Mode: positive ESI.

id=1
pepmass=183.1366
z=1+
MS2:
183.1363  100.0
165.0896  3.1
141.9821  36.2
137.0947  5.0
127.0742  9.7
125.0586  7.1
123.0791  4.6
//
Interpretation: Tentative composition C11H19O2+. RT = 10.7 min

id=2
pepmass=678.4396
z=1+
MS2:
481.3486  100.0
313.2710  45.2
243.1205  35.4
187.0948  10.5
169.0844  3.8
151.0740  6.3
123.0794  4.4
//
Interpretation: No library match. No confident formula. Low-mass fragments fit 151.0740 C9H11O2+. RT = 10.5 min

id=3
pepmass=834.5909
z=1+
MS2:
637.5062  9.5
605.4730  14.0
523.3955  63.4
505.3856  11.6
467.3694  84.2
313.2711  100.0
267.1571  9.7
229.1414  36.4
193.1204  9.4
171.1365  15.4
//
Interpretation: Ion C44H84NO13+, likely [M+NH4]+ of C44H80O13; structure open. RT = 11.6 min.
Assigned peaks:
  523.3955 C31H55O6+
  467.3694 C28H51O5+
  313.2711 C19H37O3+
  267.1571 C15H23O4+
  229.1414 C12H21O4+
  193.1204 C12H17O2+
  171.1365 C10H19O2+

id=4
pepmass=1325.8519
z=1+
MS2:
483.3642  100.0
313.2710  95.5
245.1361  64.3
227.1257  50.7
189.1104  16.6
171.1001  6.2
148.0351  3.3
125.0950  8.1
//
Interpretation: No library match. No confident formula. Low-mass fragments fit 171.1001 C9H15O3+, 125.0950 C8H13O+. RT = 10.6 min

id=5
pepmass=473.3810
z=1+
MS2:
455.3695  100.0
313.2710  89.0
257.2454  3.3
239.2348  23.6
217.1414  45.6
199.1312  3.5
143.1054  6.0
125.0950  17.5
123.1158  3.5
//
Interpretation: Tentative composition C27H53O6+. RT = 10.7 min.
Assigned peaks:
  455.3695 C27H51O5+ (loss of H2O)
  313.2710 C19H37O3+
  239.2348 C16H31O+
  217.1414 C11H21O4+
  143.1054 C8H15O2+
  125.0950 C8H13O+

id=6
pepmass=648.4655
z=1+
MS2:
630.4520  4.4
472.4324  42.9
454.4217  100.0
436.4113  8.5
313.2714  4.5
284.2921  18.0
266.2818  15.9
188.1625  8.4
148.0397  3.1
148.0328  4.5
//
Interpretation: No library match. No confident formula. Mass differences fit C6H8O6 to 472.4324. RT = 11.7 min

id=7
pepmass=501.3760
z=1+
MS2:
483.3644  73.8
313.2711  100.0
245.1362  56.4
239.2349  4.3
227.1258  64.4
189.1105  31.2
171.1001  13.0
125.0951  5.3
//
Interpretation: Tentative composition C28H53O7+. RT = 10.6 min.
Assigned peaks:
  483.3644 C28H51O6+ (loss of H2O)
  313.2711 C19H37O3+
  245.1362 C12H21O5+
  239.2349 C16H31O+
  227.1258 C12H19O4+
  189.1105 C9H17O4+
  171.1001 C9H15O3+
  125.0951 C8H13O+

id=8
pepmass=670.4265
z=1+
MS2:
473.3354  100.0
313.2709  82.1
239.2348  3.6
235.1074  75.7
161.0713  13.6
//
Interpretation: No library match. Candidate ion formulas, none certain: C32H65NO11P+, score 0.20. RT = 11.5 min

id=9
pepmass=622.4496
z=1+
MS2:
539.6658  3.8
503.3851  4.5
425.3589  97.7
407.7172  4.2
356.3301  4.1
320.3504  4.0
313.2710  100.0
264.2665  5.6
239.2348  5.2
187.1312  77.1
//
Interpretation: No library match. Candidate ion formulas, none certain: C32H64NO10+, score 0.21. RT = 11.8 min

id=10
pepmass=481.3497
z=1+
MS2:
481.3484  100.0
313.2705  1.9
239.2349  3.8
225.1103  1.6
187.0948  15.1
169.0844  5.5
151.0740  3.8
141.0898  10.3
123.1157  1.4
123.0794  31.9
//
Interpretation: Tentative composition C28H49O6+. Another ion of the same compound would help confirm this. RT = 10.6 min.
Assigned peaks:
  481.3484 precursor
  313.2705 C19H37O3+
  239.2349 C16H31O+
  225.1103 C12H17O4+
  187.0948 C9H15O4+
  169.0844 C9H13O3+
  151.0740 C9H11O2+
  141.0898 C8H13O2+
  123.1157 C9H15+
  123.0794 C8H11O+

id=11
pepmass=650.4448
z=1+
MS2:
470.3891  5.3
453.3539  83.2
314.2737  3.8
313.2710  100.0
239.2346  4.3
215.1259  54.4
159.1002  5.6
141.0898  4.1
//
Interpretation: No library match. Candidate ion formulas, none certain: C33H64NO11+, score 0.13. Low-mass fragments fit 159.1002 C8H15O3+. RT = 10.8 min

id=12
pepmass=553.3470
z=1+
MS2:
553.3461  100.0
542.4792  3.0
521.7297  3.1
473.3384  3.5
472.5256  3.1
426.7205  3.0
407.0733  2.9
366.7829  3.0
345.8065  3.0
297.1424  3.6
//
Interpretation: Tentative composition C29H54KO7+. Another ion of the same compound would help confirm this. RT = 11.9 min

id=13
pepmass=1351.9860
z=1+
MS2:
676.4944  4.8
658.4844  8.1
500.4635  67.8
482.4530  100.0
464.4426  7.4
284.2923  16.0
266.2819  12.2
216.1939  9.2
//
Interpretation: Tentative composition C72H139N2O20+. Another ion of the same compound would help confirm this. RT = 12.6 min.
Assigned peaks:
  500.4635 C30H62NO4+
  482.4530 C30H60NO3+
  464.4426 C30H58NO2+
  284.2923 C18H38NO+
  266.2819 C18H36N+
  216.1939 C12H26NO2+

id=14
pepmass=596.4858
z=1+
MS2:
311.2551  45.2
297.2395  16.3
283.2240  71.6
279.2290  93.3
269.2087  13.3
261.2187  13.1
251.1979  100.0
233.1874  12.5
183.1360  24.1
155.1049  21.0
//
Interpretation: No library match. Candidate ion formulas, none certain: C35H66NO6+, score 0.45. Low-mass fragments fit 155.1049 C9H15O2+. RT = 12.0 min

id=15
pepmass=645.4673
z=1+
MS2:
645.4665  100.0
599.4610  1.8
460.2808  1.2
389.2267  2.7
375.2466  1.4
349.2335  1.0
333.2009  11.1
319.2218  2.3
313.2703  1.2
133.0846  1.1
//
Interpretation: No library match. No confident formula. Mass differences fit CH2O2 to 599.4610. Low-mass fragments fit 133.0846 C6H13O3+. RT = 12.2 min

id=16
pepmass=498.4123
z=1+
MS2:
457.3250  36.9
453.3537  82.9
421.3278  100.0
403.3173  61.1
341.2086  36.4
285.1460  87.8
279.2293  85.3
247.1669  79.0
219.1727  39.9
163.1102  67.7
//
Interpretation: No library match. No confident formula. Mass differences fit C2H7N to 453.3537. Low-mass fragments fit 163.1102 C11H15O+. RT = 11.3 min

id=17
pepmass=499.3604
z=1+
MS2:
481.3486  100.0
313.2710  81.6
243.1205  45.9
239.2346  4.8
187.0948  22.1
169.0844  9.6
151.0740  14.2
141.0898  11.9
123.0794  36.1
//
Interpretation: Tentative composition C28H51O7+. RT = 10.6 min.
Assigned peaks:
  481.3486 C28H49O6+ (loss of H2O)
  313.2710 C19H37O3+
  243.1205 C12H19O5+
  239.2346 C16H31O+
  187.0948 C9H15O4+
  169.0844 C9H13O3+
  151.0740 C9H11O2+
  141.0898 C8H13O2+
  123.0794 C8H11O+

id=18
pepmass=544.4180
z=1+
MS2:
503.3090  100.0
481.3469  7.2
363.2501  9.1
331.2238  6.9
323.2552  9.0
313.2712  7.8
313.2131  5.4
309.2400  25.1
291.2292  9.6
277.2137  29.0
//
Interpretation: Tentative composition C30H58NO7+. This scan alone may not settle the call. RT = 11.2 min

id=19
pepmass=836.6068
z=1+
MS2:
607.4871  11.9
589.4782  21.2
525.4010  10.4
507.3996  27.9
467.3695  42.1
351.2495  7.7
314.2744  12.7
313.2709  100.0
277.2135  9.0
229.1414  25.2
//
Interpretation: Ion C44H86NO13+, likely [M+NH4]+ of C44H82O13; structure open. RT = 11.6 min.
Assigned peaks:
  467.3695 C28H51O5+
  351.2495 C21H35O4+
  313.2709 C19H37O3+
  277.2135 C18H29O2+
  229.1414 C12H21O4+

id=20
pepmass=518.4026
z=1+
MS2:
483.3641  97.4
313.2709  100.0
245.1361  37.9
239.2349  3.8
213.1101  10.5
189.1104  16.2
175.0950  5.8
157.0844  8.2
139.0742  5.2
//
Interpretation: Tentative composition C28H56NO7+. RT = 11.7 min.
Assigned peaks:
  483.3641 C28H51O6+ (loss of H2O + NH3)
  313.2709 C19H37O3+
  245.1361 C12H21O5+
  213.1101 C11H17O4+
  189.1104 C9H17O4+
  175.0950 C8H15O4+
  157.0844 C8H13O3+
  139.0742 C8H11O2+

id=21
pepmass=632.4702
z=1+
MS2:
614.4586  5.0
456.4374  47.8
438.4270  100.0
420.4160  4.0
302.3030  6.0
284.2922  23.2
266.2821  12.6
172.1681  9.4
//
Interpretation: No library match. Candidate ion formulas, none certain: C34H66NO9+, score 0.68. If right, neutral C34H65NO9, [M+H]+. If C34H66NO9+: assigned ions: 614.4586 C34H64NO8+, 456.4374 C28H58NO3+, 438.4270 C28H56NO2+, 302.3030 C18H40NO2+, 284.2922 C18H38NO+, 266.2821 C18H36N+, 172.1681 C10H22NO+. Mass differences fit C6H8O6 to 456.4374. RT = 11.7 min

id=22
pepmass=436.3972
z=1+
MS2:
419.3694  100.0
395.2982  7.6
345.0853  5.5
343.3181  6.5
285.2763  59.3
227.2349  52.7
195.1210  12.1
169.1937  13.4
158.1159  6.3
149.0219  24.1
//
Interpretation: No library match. No confident formula. Mass differences fit NH3 to 419.3694. Low-mass fragments fit 169.1937 C12H25+, 158.1159 C8H16NO2+. RT = 11.7 min

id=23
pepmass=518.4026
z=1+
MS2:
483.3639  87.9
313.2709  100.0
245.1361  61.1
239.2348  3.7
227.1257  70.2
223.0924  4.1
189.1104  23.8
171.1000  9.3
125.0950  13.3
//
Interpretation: Tentative composition C28H56NO7+. RT = 11.2 min.
Assigned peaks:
  483.3639 C28H51O6+ (loss of H2O + NH3)
  313.2709 C19H37O3+
  245.1361 C12H21O5+
  227.1257 C12H19O4+
  189.1104 C9H17O4+
  171.1000 C9H15O3+
  125.0950 C8H13O+

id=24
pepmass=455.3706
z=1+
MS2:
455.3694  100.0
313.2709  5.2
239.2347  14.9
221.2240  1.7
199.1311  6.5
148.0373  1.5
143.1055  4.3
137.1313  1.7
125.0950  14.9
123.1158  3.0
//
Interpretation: Tentative composition C27H51O5+. Another ion of the same compound would help confirm this. RT = 10.7 min.
Assigned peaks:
  455.3694 precursor
  313.2709 C19H37O3+
  239.2347 C16H31O+
  221.2240 C16H29+
  199.1311 C11H19O3+
  143.1055 C8H15O2+
  137.1313 C10H17+
  125.0950 C8H13O+
  123.1158 C9H15+

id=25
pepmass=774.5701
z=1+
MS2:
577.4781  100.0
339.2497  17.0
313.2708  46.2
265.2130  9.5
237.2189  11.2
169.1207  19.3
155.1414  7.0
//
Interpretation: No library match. No confident formula. Low-mass fragments fit 169.1207 C10H17O2+, 155.1414 C10H19O+. RT = 12.9 min

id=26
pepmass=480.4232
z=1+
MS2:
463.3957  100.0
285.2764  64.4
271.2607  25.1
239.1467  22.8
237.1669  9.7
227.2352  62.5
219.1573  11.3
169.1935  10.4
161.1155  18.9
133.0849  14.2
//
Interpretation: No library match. No confident formula. Mass differences fit NH3 to 463.3957. Low-mass fragments fit 169.1935 C12H25+, 161.1155 C8H17O3+, 133.0849 C6H13O3+. RT = 11.6 min

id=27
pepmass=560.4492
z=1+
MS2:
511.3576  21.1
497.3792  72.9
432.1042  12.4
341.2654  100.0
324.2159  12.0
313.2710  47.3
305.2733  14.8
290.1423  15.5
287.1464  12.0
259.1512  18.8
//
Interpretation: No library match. Candidate ion formulas, none certain: C31H62NO7+, score 0.44. RT = 11.9 min

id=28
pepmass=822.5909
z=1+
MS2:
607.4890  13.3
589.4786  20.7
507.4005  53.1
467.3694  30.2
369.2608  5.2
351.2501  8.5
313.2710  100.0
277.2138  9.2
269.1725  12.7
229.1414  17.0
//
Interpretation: Ion C43H84NO13+, likely [M+NH4]+ of C43H80O13; structure open. RT = 11.0 min.
Assigned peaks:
  467.3694 C28H51O5+
  369.2608 C21H37O5+
  351.2501 C21H35O4+
  313.2710 C19H37O3+
  277.2138 C18H29O2+
  269.1725 C15H25O4+
  229.1414 C12H21O4+

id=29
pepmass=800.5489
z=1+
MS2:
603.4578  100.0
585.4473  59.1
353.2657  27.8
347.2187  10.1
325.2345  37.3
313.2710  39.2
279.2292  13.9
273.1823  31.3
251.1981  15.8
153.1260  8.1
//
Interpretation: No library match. No confident formula. Low-mass fragments fit 153.1260 C10H17O+. RT = 11.1 min

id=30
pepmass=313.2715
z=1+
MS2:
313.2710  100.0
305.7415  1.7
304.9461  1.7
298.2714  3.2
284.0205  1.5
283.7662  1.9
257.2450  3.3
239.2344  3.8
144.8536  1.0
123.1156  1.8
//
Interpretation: Tentative composition C19H37O3+. RT = 12.4 min

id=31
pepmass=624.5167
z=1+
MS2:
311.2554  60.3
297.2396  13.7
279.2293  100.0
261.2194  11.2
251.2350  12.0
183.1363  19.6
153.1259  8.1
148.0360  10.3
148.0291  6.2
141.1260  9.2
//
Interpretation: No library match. Candidate ion formulas, none certain: C37H70NO6+, score 0.45. Low-mass fragments fit 153.1259 C10H17O+, 141.1260 C9H17O+. RT = 12.7 min

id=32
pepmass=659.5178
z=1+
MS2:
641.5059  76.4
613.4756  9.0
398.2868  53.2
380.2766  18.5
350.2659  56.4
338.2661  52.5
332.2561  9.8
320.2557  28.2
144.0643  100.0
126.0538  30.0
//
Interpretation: Ion C36H71N2O8+, likely [M+H]+ of C36H70N2O8; structure open. RT = 12.4 min.
Assigned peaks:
  641.5059 C36H69N2O7+ (loss of H2O)
  398.2868 C22H40NO5+
  350.2659 C21H36NO3+
  338.2661 C20H36NO3+
  332.2561 C21H34NO2+
  320.2557 C20H34NO2+
  144.0643 C6H10NO3+
  126.0538 C6H8NO2+

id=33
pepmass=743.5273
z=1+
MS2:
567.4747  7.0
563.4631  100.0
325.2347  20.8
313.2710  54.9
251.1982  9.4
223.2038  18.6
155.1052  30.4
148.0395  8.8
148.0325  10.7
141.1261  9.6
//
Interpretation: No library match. No confident formula. Mass differences fit C6H12O6 to 563.4631. Low-mass fragments fit 155.1052 C9H15O2+, 141.1261 C9H17O+. RT = 12.4 min

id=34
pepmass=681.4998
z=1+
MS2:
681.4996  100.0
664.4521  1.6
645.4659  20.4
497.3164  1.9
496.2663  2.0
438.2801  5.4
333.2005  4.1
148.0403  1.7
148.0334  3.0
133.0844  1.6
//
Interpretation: Tentative composition C36H70N2NaO8+. Another ion of the same compound would help confirm this. RT = 12.4 min

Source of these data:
Listed for the study as a whole: Synechococcus, environmental samples
Mass spectrometer: Orbitrap Fusion
Preparation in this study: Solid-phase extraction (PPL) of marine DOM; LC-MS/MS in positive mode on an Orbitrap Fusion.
Sample: method: positive mode MS2, Orbitrap Fusion; material: algal extract
Title: DOM Interlab-LCMS 2021 - lab20
Tags: DOM, Inter-Lab study
